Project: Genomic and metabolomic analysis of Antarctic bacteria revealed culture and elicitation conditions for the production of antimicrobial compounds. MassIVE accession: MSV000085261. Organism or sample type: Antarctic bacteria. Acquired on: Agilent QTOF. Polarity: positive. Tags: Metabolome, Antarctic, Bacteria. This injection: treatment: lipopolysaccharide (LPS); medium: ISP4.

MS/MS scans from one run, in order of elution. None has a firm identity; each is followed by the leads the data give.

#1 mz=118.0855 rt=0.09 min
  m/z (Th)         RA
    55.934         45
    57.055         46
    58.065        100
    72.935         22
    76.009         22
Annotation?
Composition C5H12NO2+; not identified further. Much of the strong signal is not assigned to this ion.

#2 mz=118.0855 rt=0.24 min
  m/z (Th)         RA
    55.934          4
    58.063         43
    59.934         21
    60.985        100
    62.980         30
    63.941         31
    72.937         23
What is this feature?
Best ion formula, uncertain: C5H12NO2+. Much of the strong signal is not assigned to this ion.

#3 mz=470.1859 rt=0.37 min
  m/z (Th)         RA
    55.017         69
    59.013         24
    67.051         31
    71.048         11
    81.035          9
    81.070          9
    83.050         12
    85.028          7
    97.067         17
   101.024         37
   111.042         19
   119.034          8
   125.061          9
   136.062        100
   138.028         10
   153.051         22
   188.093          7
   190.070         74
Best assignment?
Low-mass fragments fit 138.028 C5H4N3O2+, 83.050 C5H7O+, 81.070 C6H9+, 59.013 C2H3O2+, 55.017 C3H3O+. No confident formula. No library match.

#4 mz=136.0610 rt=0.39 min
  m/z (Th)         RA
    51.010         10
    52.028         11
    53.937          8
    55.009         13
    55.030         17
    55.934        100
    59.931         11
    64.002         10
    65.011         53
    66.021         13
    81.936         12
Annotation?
Best ion formula, uncertain: C5H6N5+. Much of the strong signal is not assigned to this ion.

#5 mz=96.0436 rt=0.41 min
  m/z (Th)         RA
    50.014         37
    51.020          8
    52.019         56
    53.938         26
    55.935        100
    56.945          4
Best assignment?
Best ion formula, uncertain: C5H6NO+. Much of the strong signal is not assigned to this ion.

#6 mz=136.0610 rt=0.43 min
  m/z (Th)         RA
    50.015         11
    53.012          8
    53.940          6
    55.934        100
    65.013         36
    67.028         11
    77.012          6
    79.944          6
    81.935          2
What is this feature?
Best ion formula, uncertain: C5H6N5+. Much of the strong signal is not assigned to this ion.

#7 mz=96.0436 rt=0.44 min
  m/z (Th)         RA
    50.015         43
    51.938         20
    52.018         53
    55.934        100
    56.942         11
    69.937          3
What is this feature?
Composition C5H6NO+; not identified further. A better scan would help confirm this. Much of the strong signal is not assigned to this ion.

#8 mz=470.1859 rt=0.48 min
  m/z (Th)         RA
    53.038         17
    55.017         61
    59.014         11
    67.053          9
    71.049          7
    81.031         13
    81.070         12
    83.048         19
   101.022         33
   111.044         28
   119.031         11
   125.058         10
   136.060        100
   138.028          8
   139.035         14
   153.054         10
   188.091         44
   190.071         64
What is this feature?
Low-mass fragments fit 138.028 C5H4N3O2+, 81.070 C6H9+, 59.014 C2H3O2+, 55.017 C3H3O+. No confident formula. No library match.

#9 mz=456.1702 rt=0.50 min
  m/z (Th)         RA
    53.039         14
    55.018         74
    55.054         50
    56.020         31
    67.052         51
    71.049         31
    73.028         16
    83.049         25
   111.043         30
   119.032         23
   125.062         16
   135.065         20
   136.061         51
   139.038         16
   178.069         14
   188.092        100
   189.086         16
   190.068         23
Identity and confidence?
Low-mass fragments fit 73.028 C3H5O2+, 55.054 C4H7+, 55.018 C3H3O+, 53.039 C4H5+. No confident formula. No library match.

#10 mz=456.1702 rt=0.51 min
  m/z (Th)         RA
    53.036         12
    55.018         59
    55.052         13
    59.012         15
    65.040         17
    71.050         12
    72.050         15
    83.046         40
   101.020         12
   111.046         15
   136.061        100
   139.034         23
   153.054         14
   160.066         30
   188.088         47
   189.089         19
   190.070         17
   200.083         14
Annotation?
Low-mass fragments fit 65.040 C5H5+, 59.012 C2H3O2+, 55.018 C3H3O+. No confident formula. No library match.

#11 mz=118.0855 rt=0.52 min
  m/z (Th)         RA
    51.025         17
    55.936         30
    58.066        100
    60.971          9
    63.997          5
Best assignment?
Composition C5H12NO2+; not identified further. A better scan would help confirm this. Confidence 0.98.
Peak assignments: 58.066: C3H8N+ loss of C2H4O2

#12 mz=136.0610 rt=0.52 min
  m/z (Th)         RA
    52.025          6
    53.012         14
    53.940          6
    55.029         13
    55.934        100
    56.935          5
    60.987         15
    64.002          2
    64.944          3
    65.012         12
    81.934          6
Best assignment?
Best ion formula, uncertain: C5H6N5+. Much of the strong signal is not assigned to this ion.

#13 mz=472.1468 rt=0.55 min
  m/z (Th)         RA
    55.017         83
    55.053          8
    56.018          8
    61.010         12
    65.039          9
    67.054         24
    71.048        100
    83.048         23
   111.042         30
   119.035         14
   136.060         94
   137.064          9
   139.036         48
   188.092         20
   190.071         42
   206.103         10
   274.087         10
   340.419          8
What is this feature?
Low-mass fragments fit 65.039 C5H5+, 55.053 C4H7+, 55.017 C3H3O+. No confident formula. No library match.

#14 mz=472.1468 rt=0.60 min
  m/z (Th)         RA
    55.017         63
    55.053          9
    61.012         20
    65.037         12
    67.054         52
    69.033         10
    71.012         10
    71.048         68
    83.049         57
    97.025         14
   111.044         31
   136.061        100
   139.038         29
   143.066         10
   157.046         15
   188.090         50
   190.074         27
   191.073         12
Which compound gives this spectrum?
Low-mass fragments fit 71.012 C3H3O2+, 67.054 C5H7+, 55.053 C4H7+, 55.017 C3H3O+. No confident formula. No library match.

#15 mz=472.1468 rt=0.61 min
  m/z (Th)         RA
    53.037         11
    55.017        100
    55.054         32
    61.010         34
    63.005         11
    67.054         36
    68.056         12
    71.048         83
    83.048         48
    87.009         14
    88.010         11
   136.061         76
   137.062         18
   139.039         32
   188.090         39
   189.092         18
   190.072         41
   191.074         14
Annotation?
Low-mass fragments fit 87.009 C3H3O3+, 55.054 C4H7+, 55.017 C3H3O+. No confident formula. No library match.

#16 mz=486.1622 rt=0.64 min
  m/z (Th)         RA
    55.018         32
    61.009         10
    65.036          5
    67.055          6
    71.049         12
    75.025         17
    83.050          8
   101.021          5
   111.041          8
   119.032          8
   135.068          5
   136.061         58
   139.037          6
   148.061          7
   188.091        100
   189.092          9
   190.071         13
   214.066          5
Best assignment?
Low-mass fragments fit 83.050 C5H7O+, 67.055 C5H7+, 55.018 C3H3O+. No confident formula. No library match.

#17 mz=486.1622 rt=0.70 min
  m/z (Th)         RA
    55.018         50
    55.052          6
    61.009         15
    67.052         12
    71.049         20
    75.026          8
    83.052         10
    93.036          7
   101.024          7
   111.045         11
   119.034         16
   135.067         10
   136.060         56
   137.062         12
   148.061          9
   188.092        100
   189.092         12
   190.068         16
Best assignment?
Low-mass fragments fit 111.045 C6H7O2+, 55.018 C3H3O+. Tentative formulas, best first: C18H32NO12S+ (86% of fragment height). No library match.

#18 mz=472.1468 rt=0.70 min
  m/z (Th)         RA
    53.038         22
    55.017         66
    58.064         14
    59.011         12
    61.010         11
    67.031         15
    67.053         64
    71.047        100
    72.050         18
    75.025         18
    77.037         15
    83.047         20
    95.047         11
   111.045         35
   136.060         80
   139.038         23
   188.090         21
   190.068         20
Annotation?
Low-mass fragments fit 59.011 C2H3O2+, 58.064 C3H8N+, 55.017 C3H3O+. No confident formula. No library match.

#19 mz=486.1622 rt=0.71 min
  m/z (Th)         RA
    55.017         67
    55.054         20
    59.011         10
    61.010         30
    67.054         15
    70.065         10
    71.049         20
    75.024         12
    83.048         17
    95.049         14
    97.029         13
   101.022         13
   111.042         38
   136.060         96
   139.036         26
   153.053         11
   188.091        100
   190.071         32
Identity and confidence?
Low-mass fragments fit 70.065 C4H8N+, 67.054 C5H7+, 59.011 C2H3O2+, 55.054 C4H7+, 55.017 C3H3O+. No confident formula. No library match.

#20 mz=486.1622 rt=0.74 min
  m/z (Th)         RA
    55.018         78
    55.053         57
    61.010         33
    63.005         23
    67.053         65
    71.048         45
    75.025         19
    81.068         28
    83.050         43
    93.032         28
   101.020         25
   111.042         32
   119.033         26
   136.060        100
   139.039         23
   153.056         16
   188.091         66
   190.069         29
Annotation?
Low-mass fragments fit 55.053 C4H7+, 55.018 C3H3O+. No confident formula. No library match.

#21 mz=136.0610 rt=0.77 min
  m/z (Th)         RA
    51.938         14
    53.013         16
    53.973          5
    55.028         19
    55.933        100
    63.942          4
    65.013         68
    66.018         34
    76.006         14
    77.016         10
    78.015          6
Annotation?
Best ion formula, uncertain: C5H6N5+. Much of the strong signal is not assigned to this ion.

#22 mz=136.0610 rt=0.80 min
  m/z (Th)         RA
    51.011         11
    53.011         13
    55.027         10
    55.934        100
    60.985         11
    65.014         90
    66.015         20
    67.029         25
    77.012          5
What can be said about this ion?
Composition C5H6N5+; not identified further. Much of the strong signal is not assigned to this ion.

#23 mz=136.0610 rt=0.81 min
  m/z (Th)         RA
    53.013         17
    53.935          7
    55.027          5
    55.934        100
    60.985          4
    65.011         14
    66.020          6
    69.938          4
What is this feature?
Best ion formula, uncertain: C5H6N5+. Much of the strong signal is not assigned to this ion.

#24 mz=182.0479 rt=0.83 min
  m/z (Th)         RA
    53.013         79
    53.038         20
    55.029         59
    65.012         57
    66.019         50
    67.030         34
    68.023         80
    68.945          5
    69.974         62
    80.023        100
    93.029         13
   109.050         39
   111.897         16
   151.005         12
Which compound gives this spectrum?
C6H8N5S+; most likely C6H7N5S as [M+H]+. No structure assigned. A better scan would help confirm this. Confidence 0.85.
Candidates for C6H7N5S [M+H]+, with the chance of each: 6-Methylthioguanine, CSc1nc(N)nc2[nH]cnc12 0.36 | 2-methylsulfanyl-7H-purin-6-amine, CSc1nc(N)c2[nH]cnc2n1 0.03 | not listed 0.61
Peak assignments: 53.013: C2HN2+ | 55.029: C2H3N2+ | 65.012: C3HN2+ | 67.030: C3H3N2+ | 69.974: C2NS+ | 80.023: C3H2N3+ | 109.050: C4H5N4+ loss of C2H3NS

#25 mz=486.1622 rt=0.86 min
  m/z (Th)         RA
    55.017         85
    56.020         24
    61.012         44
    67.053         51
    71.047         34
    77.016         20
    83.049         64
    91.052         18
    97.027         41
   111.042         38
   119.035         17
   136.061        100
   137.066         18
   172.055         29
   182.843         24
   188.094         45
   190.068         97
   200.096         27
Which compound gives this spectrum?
Low-mass fragments fit 55.017 C3H3O+. No confident formula. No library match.
